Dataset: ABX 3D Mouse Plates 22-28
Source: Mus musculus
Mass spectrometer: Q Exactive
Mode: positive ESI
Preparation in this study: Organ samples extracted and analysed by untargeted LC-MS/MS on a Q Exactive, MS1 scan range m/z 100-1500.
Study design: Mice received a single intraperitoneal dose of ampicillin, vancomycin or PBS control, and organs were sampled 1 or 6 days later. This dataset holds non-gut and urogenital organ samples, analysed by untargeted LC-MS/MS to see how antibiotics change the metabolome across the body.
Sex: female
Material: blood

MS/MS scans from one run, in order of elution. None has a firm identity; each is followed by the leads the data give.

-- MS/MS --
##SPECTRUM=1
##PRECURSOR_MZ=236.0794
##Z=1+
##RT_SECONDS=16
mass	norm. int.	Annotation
149.011	100.0	C5H6KN2O+
236.078	65.8	C9H15KN3O2+ (precursor)
178.946	51.2
132.987	42.0
118.086	31.8	C5H12NO2+
164.930	31.6
176.058	30.6	C7H11KN3+
162.043	14.8	C6H9KN3+
192.090	9.2	C8H15KN3+
100.112	9.2	C6H14N+
84.081	8.7	C5H10N+
193.035	8.0
80.948	8.0
62.982	6.7
72.081	6.1	C4H10N+
89.990	5.9
96.935	5.5
52.043	5.0
Result: [M+K]+ of C9H15N3O2; best candidate, uncertain: Hercynine, C[N+](C)(C)C(Cc1cnc[nH]1)C(=O)[O-]. Class: Carboxylic acids and derivatives. Another ion of the same compound would help confirm this.

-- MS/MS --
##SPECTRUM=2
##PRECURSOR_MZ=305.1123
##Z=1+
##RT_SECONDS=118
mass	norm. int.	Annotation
214.963	100.0
196.952	81.5
160.075	71.9	C10H10NO+
259.108	51.1	C14H15N2O3+
294.928	44.5
158.060	38.6	C10H8NO+
160.060	37.9	C6H10NO4+
245.092	37.4	C13H13N2O3+
305.111	36.9	C15H17N2O5+ (precursor)
199.086	33.8	C12H11N2O+
201.102	15.9	C12H13N2O+
242.958	15.7
114.055	13.6	C5H8NO2+
130.065	13.1	C9H8N+
276.919	12.8
178.942	12.6
128.071	11.6	C6H10NO2+
132.080	11.2	C9H10N+
Result: Ion formula probably C15H17N2O5+.

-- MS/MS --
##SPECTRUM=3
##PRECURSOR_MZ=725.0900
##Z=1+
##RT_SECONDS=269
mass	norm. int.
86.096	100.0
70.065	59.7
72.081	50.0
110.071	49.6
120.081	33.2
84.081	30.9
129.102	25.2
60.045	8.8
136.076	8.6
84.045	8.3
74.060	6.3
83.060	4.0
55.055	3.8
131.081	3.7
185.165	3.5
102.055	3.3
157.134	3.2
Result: Small ions: 136.076 C8H10NO+, 129.102 C6H13N2O+, 120.081 C8H10N+, 110.071 C5H8N3+, 86.096 C5H12N+, 84.081 C5H10N+, 84.045 C4H6NO+, 74.060 C3H8NO+, 72.081 C4H10N+, 70.065 C4H8N+, 60.045 C2H6NO+. Formula: undetermined. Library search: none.

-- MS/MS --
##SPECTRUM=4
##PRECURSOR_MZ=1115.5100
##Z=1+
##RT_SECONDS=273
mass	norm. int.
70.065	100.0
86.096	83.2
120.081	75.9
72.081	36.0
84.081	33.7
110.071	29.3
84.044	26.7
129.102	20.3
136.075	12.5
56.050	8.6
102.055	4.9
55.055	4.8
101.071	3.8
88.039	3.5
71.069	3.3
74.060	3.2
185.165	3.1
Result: Small ions: 136.075 C8H10NO+, 129.102 C6H13N2O+, 120.081 C8H10N+, 110.071 C5H8N3+, 86.096 C5H12N+, 84.081 C5H10N+, 84.044 C4H6NO+, 72.081 C4H10N+, 70.065 C4H8N+, 56.050 C3H6N+. Formula: undetermined. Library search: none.

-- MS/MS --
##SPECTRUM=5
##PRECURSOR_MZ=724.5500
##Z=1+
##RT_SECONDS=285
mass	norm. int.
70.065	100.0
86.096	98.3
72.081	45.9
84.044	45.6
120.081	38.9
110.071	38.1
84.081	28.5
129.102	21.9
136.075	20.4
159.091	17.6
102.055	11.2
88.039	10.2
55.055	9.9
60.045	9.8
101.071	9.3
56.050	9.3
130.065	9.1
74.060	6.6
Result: Small ions: 159.091 C10H11N2+, 136.075 C8H10NO+, 130.065 C9H8N+, 129.102 C6H13N2O+, 120.081 C8H10N+, 110.071 C5H8N3+, 102.055 C4H8NO2+, 101.071 C4H9N2O+, 88.039 C3H6NO2+, 86.096 C5H12N+, 84.081 C5H10N+, 84.044 C4H6NO+, 74.060 C3H8NO+, 72.081 C4H10N+, 70.065 C4H8N+, 60.045 C2H6NO+, 56.050 C3H6N+, 55.055 C4H7+. Formula: undetermined. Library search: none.

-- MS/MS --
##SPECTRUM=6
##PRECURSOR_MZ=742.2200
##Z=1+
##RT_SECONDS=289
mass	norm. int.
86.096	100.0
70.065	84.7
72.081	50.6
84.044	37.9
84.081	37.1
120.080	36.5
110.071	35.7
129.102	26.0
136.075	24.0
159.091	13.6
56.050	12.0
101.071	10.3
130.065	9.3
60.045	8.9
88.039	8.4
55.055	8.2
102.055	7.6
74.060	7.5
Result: Small ions: 159.091 C10H11N2+, 130.065 C9H8N+, 129.102 C6H13N2O+, 120.080 C8H10N+, 110.071 C5H8N3+, 102.055 C4H8NO2+, 101.071 C4H9N2O+, 88.039 C3H6NO2+, 86.096 C5H12N+, 84.081 C5H10N+, 84.044 C4H6NO+, 74.060 C3H8NO+, 72.081 C4H10N+, 70.065 C4H8N+, 60.045 C2H6NO+, 56.050 C3H6N+, 55.055 C4H7+. Formula: undetermined. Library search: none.

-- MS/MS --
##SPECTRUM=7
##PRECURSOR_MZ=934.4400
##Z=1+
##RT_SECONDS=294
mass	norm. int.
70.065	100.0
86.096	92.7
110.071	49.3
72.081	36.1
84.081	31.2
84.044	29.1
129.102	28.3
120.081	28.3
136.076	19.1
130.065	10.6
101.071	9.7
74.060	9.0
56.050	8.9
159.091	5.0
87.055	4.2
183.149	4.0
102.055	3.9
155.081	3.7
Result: Small ions: 136.076 C8H10NO+, 130.065 C9H8N+, 129.102 C6H13N2O+, 120.081 C8H10N+, 110.071 C5H8N3+, 101.071 C4H9N2O+, 86.096 C5H12N+, 84.081 C5H10N+, 84.044 C4H6NO+, 74.060 C3H8NO+, 72.081 C4H10N+, 70.065 C4H8N+, 56.050 C3H6N+. Formula: undetermined. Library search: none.

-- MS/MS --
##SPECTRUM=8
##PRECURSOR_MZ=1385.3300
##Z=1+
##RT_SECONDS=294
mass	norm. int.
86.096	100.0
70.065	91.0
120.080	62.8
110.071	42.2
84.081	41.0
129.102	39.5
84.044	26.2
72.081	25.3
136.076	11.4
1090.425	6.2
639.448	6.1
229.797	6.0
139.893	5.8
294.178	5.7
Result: Small ions: 136.076 C8H10NO+, 129.102 C6H13N2O+, 120.080 C8H10N+, 110.071 C5H8N3+, 86.096 C5H12N+, 84.081 C5H10N+, 84.044 C4H6NO+, 72.081 C4H10N+, 70.065 C4H8N+. Formula: undetermined. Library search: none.
